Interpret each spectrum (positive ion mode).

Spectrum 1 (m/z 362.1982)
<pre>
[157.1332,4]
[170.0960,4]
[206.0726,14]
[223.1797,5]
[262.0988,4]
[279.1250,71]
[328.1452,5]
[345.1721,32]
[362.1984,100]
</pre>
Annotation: Mass differences fit NH3 to 345.1721. Low-mass fragments fit 170.0960 C12H12N+, 157.1332 C8H17N2O+. Ranked ion formulas (unconfirmed): C20H29ClN3O+ (score 0.55, explains 93%); C17H32NO5S+ (score 0.26, explains 60%). If right, neutral C20H28ClN3O, [M+H]+. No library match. RT = 5.4 min

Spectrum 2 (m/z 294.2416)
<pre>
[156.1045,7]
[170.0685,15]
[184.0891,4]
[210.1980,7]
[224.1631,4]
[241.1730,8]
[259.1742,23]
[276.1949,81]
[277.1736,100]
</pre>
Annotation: Composition C18H32NO2+; not identified further. A better scan would help confirm this. Some main peaks are unassigned, so the spectrum may be mixed. RT = 5.5 min

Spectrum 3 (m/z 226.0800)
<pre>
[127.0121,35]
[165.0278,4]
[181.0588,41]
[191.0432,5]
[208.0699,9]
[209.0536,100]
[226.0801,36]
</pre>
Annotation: Mass differences fit NH3 to 209.0536, CH3NO to 181.0588. No confident formula. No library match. RT = 5.6 min

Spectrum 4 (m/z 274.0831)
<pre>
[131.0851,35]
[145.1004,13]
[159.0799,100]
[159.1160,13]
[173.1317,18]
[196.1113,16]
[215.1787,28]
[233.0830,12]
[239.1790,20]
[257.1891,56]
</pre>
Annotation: Low-mass fragments fit 131.0851 C10H11+. No confident formula. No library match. RT = 5.6 min

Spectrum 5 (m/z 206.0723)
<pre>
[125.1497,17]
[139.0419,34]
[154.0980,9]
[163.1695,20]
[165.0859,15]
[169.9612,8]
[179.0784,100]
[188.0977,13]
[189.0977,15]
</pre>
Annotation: Composition C12H13ClN+; not identified further. A better scan would help confirm this. Some main peaks are unassigned, so the spectrum may be mixed. RT = 5.7 min

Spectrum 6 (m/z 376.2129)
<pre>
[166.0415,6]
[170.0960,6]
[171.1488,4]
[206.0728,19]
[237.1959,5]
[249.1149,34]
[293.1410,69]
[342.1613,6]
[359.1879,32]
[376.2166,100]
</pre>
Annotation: Mass differences fit NH3 to 359.1879. Low-mass fragments fit 171.1488 C9H19N2O+, 170.0960 C12H12N+. Ranked ion formulas (unconfirmed): C21H31ClN3O+ (score 0.63, explains 87%); C20H31N3O2P+ (score 0.26, explains 87%). If right, neutral C21H30ClN3O, [M+H]+. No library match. RT = 5.7 min

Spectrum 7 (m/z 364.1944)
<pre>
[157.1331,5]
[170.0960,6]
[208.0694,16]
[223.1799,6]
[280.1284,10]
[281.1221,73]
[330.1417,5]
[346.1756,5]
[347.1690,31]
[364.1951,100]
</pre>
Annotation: Mass differences fit NH3 to 347.1690. Low-mass fragments fit 170.0960 C12H12N+, 157.1331 C8H17N2O+. Ranked ion formulas (unconfirmed): C15H27N5NaO4+ (score 0.42, explains 80%). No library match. RT = 5.8 min

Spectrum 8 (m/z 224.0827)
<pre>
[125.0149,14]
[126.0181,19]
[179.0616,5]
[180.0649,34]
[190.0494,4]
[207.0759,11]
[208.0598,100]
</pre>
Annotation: Ion formula probably C12H15ClNO+. Some main peaks are unassigned, so the spectrum may be mixed. RT = 5.8 min

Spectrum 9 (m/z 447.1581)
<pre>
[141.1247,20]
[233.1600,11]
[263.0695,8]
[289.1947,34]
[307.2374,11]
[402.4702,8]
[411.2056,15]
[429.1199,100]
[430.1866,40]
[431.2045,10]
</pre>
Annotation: Ion formula probably C24H29Cl2N2O2+. Another ion of the same compound would help confirm this. RT = 5.8 min

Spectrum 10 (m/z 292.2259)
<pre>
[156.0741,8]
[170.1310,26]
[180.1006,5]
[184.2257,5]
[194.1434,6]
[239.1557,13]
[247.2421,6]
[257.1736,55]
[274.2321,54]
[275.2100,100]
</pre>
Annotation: Ion formula probably C18H30NO2+. Some main peaks are unassigned, so the spectrum may be mixed. RT = 6.0 min

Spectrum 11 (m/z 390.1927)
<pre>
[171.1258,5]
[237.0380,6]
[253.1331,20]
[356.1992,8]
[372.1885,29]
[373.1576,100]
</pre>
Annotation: Composition C21H29ClN3O2+; not identified further. A better scan would help confirm this. RT = 6.0 min

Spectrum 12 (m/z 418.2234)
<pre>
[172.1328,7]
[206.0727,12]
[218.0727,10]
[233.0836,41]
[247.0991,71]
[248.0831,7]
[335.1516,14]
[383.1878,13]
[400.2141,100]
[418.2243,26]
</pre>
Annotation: Mass differences fit H2O to 400.2141, H2O + NH3 to 383.1878. Likely formula C23H32ClN3O2 ([M+H]+, ion C23H33ClN3O2+). (p = 0.73). RT = 6.0 min

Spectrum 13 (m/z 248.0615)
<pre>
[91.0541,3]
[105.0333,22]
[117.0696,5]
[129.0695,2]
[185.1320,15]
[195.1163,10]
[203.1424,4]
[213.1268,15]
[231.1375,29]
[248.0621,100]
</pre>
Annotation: No confident formula. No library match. RT = 6.1 min

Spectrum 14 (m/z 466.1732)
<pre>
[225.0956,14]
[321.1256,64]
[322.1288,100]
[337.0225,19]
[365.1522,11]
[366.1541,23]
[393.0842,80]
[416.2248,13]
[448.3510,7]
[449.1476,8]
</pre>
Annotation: No confident formula. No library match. RT = 6.2 min

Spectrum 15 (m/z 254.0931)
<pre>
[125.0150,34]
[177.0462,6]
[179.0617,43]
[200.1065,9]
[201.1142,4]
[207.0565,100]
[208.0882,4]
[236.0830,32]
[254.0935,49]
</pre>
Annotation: Mass differences fit H2O to 236.0830, C2H5NO2 to 179.0617. Tentatively 2-(2-chlorophenyl)-2-[hydroxy(methyl)amino]cyclohexan-1-one, CN(O)C1(c2ccccc2Cl)CCCCC1=O (C13H16ClNO2, [M+H]+). Likely class: Benzene and substituted derivatives. (p = 0.56). RT = 6.2 min.
Possible structures for C13H16ClNO2 [M+H]+ (probability): 2-(2-chlorophenyl)-2-[hydroxy(methyl)amino]cyclohexan-1-one, CN(O)C1(c2ccccc2Cl)CCCCC1=O 0.56; Cyclohexanone, 2-(2-chlorophenyl)-6-hydroxy-2-(methylamino), CNC1(c2ccccc2Cl)CCCC(O)C1=O 0.14; something else 0.30

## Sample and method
Organism or sample type: Mus musculus
Mass spectrometer: LTQ Orbitrap Velos
Preparation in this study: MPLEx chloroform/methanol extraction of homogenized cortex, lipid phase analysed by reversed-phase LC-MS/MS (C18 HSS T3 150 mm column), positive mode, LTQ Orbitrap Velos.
This injection: material: brain cortex; strain: C57BL/6J; method: LC-MS/MS lipidomics, positive mode, C18 150 mm; time: 6 days; treatment: mock (PBS); extract: MPLEx chloroform/methanol, lipid phase
Study: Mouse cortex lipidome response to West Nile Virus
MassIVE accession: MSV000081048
